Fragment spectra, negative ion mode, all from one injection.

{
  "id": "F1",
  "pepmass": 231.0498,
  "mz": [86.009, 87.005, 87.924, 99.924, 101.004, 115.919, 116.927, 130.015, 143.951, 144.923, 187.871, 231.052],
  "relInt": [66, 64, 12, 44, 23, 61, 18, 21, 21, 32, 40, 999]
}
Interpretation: Likely inorganic or metal-containing ion. (p = 0.80). It comes off at 1141 s. CE 30.

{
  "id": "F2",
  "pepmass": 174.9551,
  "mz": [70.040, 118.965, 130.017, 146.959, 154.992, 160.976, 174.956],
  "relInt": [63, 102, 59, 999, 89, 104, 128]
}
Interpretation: Neutral losses: CO to 146.959. It comes off at 1036 s. CE 30.

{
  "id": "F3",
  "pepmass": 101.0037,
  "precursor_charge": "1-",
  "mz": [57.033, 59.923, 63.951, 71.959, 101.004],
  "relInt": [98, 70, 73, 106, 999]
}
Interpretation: Likely inorganic or metal-containing ion. (p = 0.65). It comes off at 1620 s. CE 30.

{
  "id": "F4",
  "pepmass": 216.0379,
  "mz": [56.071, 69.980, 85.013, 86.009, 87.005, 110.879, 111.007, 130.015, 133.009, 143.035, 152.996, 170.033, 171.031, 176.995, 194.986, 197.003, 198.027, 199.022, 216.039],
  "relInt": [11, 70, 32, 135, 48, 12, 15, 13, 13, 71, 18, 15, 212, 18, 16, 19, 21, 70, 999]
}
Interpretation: Neutral losses: C6H10O4 to 69.980. It comes off at 975 s. CE 30.

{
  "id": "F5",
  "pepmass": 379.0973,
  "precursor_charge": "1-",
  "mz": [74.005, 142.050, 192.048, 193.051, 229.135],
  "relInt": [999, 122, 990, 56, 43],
  "ion": ["", "C6H8NO3-", "C10H10NOS-", "", ""]
}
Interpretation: Ion C17H19N2O6S-, likely [M-H]- of C17H20N2O6S; structure open. (p = 0.99). It comes off at 553 s. CE 30.
Candidates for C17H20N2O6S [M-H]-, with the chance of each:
  CC1(C)SC(C(NC(=O)Cc2ccccc2)C(=O)O)N(C=O)C1C(=O)O, p=17%
  CC1(C)SC2C(NC(=O)C(C(=O)O)c3ccccc3)C(O)N2C1C(=O)O, p=12%
  CC1(C)SC(C(C=O)NC(=O)C(C(=O)O)c2ccccc2)NC1C(=O)O, p=5%
  CC1(NC(=O)Cc2ccccc2)SC(C)(C)C(C(=O)O)(C(=O)O)N1C=O, p=5%
  other, p=61%

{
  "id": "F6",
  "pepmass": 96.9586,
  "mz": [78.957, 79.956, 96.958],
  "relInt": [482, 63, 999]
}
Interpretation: Likely inorganic or metal-containing ion. (p = 0.65). It comes off at 1134 s. CE 30.

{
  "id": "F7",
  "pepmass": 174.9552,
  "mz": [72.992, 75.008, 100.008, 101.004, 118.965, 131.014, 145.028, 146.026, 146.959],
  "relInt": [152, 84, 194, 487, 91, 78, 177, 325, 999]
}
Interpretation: Neutral losses: CO to 146.959. It comes off at 1580 s. CE 30.

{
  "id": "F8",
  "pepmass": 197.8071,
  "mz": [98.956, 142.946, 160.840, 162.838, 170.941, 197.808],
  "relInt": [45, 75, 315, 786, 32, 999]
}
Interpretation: Likely inorganic or metal-containing ion. (p = 0.80). It comes off at 1800 s. CE 30.

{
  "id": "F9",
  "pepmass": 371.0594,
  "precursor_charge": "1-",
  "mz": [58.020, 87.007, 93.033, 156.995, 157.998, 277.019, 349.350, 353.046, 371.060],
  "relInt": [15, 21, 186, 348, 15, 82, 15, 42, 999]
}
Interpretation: Neutral losses: H2O to 353.046. It comes off at 506 s. CE 30.

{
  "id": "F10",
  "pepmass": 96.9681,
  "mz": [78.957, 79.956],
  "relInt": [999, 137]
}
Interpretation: Likely inorganic or metal-containing ion. (p = 0.65). It comes off at 1666 s. CE 30.

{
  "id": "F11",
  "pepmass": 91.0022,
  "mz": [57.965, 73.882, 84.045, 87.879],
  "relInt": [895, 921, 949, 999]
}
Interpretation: Likely inorganic or metal-containing ion. (p = 0.65). It comes off at 449 s. CE 30.

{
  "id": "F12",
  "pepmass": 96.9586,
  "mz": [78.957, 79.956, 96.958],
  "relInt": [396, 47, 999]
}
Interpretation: Likely inorganic or metal-containing ion. (p = 0.65). It comes off at 1386 s. CE 30.

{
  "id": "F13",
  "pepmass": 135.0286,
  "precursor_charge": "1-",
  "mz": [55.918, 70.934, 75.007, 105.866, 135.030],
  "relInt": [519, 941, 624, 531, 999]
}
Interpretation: Likely inorganic or metal-containing ion. (p = 0.65). It comes off at 1561 s. CE 30.

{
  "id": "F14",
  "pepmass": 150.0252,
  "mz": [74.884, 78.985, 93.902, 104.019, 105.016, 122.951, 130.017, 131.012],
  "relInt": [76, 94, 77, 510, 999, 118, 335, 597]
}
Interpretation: Neutral losses: HF to 130.017, CH2O2 to 104.019. It comes off at 722 s. CE 30.

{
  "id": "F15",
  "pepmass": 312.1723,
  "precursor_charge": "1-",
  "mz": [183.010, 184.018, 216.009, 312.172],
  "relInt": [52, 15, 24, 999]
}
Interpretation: Likely calcium adduct ion: CaC14H28N2O3-. (p = 0.53). It comes off at 1047 s. CE 30.

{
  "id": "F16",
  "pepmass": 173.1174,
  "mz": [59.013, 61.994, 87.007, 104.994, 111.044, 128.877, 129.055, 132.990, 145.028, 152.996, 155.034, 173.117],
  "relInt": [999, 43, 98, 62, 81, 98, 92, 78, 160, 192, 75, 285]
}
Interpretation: Unknown. It comes off at 864 s. CE 30.

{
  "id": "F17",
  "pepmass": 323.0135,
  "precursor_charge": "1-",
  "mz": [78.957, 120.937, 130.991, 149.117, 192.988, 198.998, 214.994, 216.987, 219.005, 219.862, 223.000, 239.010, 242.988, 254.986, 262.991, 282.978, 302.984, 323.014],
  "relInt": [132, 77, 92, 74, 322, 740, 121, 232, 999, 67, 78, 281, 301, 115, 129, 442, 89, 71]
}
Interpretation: Neutral losses: C2H4O2 to 262.991. It comes off at 693 s. CE 30.

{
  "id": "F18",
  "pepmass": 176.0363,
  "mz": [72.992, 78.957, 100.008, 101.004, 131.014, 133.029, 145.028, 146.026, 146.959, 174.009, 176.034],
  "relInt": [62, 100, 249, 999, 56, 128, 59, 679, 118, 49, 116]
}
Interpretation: Neutral losses: HNCO to 133.029, C2H5NO2 to 101.004. It comes off at 1656 s. CE 30.

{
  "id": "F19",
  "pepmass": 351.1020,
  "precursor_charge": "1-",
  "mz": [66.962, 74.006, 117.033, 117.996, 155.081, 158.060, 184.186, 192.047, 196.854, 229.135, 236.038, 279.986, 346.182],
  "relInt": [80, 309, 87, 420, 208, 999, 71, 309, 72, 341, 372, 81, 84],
  "ion": ["", "C2H4NS-", "C8H5O-", "C3H4NO2S-", "C7H11N2O2-", "C10H8NO-", "", "C10H10NOS-", "", "", "", "", ""]
}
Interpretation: Ion C16H19N2O5S-, likely [M-H]- of C16H20N2O5S; structure open. (p = 0.89). It comes off at 460 s. CE 30.
Candidates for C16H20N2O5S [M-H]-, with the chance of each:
  Benzylpenicilloic acid, CC1(C)SC(C(NC(=O)Cc2ccccc2)C(=O)O)NC1C(=O)O, p=45%
  CC1(C)SC(C(C(O)=NCC(=O)O)c2ccccc2)NC1C(=O)O, p=6%
  CC1(C)C(C(=O)O)N2C(=O)C(NC(=O)Cc3ccccc3)C2[SH]1O, p=5%
  other, p=44%

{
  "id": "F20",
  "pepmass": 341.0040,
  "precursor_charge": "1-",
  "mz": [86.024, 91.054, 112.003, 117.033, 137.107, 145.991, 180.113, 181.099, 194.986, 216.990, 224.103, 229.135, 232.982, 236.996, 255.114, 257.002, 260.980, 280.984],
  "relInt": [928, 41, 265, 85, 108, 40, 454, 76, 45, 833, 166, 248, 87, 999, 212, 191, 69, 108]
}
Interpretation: Unassigned. It comes off at 658 s. CE 30.

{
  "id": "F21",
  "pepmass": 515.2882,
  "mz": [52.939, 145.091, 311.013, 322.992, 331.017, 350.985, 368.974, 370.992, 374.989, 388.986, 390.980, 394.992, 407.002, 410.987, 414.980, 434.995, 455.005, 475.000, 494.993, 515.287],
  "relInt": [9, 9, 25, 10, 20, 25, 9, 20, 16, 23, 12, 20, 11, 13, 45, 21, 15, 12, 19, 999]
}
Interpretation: Tentative composition C26H44NO7S-. The selected precursor is its M+1 isotope peak. It comes off at 856 s. CE 30.

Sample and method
Species: Homo sapiens
Mass spectrometer: Agilent 6545 QTOF
Material: breast cancer cells
Strain: MDA-MB-231
Extract: 80% methanol
Genotype: KDM2B knockdown (shKDM2B)
This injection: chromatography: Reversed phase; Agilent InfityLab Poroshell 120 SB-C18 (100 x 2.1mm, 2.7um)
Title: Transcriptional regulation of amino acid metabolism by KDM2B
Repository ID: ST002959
